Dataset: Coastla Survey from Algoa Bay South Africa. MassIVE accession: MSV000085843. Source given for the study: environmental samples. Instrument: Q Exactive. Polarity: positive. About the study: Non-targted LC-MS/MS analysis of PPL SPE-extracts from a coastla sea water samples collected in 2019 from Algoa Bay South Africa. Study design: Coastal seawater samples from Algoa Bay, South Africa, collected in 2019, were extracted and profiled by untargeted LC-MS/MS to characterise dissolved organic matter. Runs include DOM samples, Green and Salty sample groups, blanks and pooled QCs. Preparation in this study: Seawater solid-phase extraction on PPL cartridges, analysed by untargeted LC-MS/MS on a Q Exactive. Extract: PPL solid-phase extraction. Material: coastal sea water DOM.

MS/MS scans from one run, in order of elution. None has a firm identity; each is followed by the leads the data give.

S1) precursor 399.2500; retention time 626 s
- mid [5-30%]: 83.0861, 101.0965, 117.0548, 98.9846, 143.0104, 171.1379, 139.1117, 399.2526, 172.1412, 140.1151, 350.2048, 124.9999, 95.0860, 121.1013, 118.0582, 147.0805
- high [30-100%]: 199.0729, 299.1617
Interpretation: [M+H]+ of C18H39O7P; probably Tri(butoxyethyl)phosphate, CCCCOCCOP(=O)(OCCOCCCC)OCCOCCCC or a near isomer.
Fragment ions: m/z 399.2526 C18H40O7P+ precursor; m/z 299.1617 C12H28O6P+ loss of C6H12O; m/z 199.0729 C6H16O5P+; m/z 171.1379 C10H19O2+; m/z 147.0805 C10H11O+; m/z 143.0104 C2H8O5P+; m/z 139.1117 C9H15O+; m/z 124.9999 C2H6O4P+; m/z 117.0548 C5H9O3+; m/z 101.0965 C6H13O+; m/z 98.9846 H4O4P+; m/z 95.0860 C7H11+; m/z 83.0861 C6H11+
Ranked candidates for C18H39O7P [M+H]+: Tri(butoxyethyl)phosphate, CCCCOCCOP(=O)(OCCOCCCC)OCCOCCCC, p=12%; none of these, p=88%

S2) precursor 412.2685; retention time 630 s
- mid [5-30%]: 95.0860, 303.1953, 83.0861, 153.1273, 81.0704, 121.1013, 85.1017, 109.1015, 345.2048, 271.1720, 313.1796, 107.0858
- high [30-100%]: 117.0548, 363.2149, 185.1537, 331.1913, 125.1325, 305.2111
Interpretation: Ion C22H38NO6+, likely [M+NH4]+ of C22H34O6; structure open.
Fragment ions: m/z 331.1913 C20H27O4+ loss of C2H11NO2; m/z 313.1796 C20H25O3+ loss of C2H13NO3; m/z 305.2111 C19H29O3+ loss of C3H9NO3; m/z 303.1953 C19H27O3+ loss of C3H11NO3; m/z 185.1537 C11H21O2+; m/z 153.1273 C10H17O+; m/z 125.1325 C9H17+; m/z 117.0548 C5H9O3+; m/z 109.1015 C8H13+; m/z 107.0858 C8H11+; m/z 95.0860 C7H11+; m/z 85.1017 C6H13+; m/z 83.0861 C6H11+; m/z 81.0704 C6H9+

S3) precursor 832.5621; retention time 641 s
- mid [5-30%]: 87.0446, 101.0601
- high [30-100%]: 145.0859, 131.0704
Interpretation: Best ion formula, uncertain: C40H82NO16+.
Fragment ions: m/z 145.0859 C7H13O3+; m/z 131.0704 C6H11O3+; m/z 101.0601 C5H9O2+; m/z 87.0446 C4H7O2+

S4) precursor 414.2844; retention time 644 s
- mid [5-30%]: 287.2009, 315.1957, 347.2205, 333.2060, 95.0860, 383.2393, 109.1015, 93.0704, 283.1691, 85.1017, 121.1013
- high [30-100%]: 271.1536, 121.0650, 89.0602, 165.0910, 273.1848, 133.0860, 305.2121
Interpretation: Best ion formula, uncertain: C22H40NO6+.
Fragment ions: m/z 333.2060 C20H29O4+ loss of C2H11NO2; m/z 315.1957 C20H27O3+ loss of C2H13NO3; m/z 305.2121 C19H29O3+ loss of C3H11NO3; m/z 287.2009 C19H27O2+ loss of C3H13NO4; m/z 283.1691 C19H23O2+ loss of C3H17NO4; m/z 271.1536 C14H23O5+ loss of C8H17NO; m/z 165.0910 C10H13O2+; m/z 121.0650 C8H9O+; m/z 109.1015 C8H13+; m/z 95.0860 C7H11+; m/z 93.0704 C7H9+; m/z 85.1017 C6H13+

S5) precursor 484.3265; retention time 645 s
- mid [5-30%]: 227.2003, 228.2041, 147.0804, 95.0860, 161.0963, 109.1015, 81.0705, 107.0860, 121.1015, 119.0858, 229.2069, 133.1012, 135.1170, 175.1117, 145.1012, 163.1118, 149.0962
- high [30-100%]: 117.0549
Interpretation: Ion C26H46NO7+, likely [M+NH4]+ of C26H42O7; structure open.
Fragment ions: m/z 227.2003 C14H27O2+; m/z 175.1117 C12H15O+; m/z 163.1118 C11H15O+; m/z 161.0963 C11H13O+; m/z 149.0962 C10H13O+; m/z 147.0804 C10H11O+; m/z 145.1012 C11H13+; m/z 135.1170 C10H15+; m/z 119.0858 C9H11+; m/z 117.0549 C5H9O3+; m/z 109.1015 C8H13+; m/z 107.0860 C8H11+; m/z 95.0860 C7H11+; m/z 81.0705 C6H9+

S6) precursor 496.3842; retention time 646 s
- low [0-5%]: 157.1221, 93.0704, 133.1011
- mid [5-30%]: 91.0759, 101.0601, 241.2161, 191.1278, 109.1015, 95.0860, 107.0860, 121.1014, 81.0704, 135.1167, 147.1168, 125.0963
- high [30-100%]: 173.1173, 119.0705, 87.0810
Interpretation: Low-mass fragments fit 173.1173 C9H17O3+, 147.1168 C11H15+, 135.1167 C10H15+, 125.0963 C8H13O+, 119.0705 C5H11O3+, 109.1015 C8H13+, 107.0860 C8H11+, 101.0601 C5H9O2+, 95.0860 C7H11+, 91.0759 C4H11O2+.

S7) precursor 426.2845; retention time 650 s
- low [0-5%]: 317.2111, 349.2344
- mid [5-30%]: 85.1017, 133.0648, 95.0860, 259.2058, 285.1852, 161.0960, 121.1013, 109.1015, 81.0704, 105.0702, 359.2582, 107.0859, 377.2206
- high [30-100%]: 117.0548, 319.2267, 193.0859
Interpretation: Ion C23H40NO6+, likely [M+NH4]+ of C23H36O6; structure open.
Fragment ions: m/z 319.2267 C20H31O3+ loss of C3H9NO3; m/z 317.2111 C20H29O3+ loss of C3H11NO3; m/z 259.2058 C18H27O+ loss of C5H13NO5; m/z 193.0859 C11H13O3+; m/z 161.0960 C11H13O+; m/z 133.0648 C9H9O+; m/z 117.0548 C5H9O3+; m/z 109.1015 C8H13+; m/z 107.0859 C8H11+; m/z 105.0702 C8H9+; m/z 95.0860 C7H11+; m/z 85.1017 C6H13+; m/z 81.0704 C6H9+

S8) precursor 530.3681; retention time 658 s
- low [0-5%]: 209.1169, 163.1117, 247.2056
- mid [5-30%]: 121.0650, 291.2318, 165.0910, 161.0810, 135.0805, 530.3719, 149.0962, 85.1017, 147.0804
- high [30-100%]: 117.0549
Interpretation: [M+NH4]+ of C28H48O8; a weak lead is CCCCCCCCCc1ccc(OCCOCCOCCOCCOCCOCC(=O)OC)cc1 or something close to it.
Fragment ions: m/z 530.3719 C28H52NO8+ precursor; m/z 291.2318 C19H31O2+; m/z 247.2056 C17H27O+; m/z 209.1169 C12H17O3+; m/z 165.0910 C10H13O2+; m/z 163.1117 C11H15O+; m/z 161.0810 C7H13O4+; m/z 149.0962 C10H13O+; m/z 147.0804 C10H11O+; m/z 135.0805 C9H11O+; m/z 121.0650 C8H9O+; m/z 117.0549 C5H9O3+; m/z 85.1017 C6H13+
Ranked candidates for C28H48O8 [M+NH4]+: CCCCCCCCCc1ccc(OCCOCCOCCOCCOCCOCC(=O)OC)cc1, p=27%; CCCCCCC(C)(C)c1ccc(OCCOCCOCCOCCOCCOCC(=O)OC)cc1 (in silico), p=9%; none of these, p=64%
